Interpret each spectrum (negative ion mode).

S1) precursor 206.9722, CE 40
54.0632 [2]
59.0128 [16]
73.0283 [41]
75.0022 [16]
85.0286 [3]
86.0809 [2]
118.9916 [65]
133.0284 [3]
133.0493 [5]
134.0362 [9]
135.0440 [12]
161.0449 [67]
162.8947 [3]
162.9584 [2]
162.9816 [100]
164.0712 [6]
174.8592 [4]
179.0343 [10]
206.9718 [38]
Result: Mass differences fit CO2 to 162.9816. By mass alone: 59.0128 C2H3O2-. The spectrum may be mixed. RT = 479 s

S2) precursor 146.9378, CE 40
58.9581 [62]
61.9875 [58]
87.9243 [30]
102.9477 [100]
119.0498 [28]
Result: Reads as inorganic or metal-containing ion. The spectrum may be mixed. RT = 479 s

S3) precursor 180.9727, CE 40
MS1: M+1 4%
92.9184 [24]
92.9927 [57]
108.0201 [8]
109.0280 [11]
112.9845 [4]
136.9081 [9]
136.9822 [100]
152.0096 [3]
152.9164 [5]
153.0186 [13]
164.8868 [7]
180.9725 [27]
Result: Tentative formulas, best first: C3H2FN2O4S-, score 0.15. Mass differences fit CO2 to 136.9822. RT = 479 s

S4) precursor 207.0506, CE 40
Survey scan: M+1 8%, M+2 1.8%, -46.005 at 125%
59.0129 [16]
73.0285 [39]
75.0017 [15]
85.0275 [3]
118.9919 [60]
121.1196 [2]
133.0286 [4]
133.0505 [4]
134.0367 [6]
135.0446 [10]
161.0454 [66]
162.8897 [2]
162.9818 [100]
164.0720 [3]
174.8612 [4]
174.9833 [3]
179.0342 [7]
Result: Ion formula probably C7H11O7-. RT = 480 s
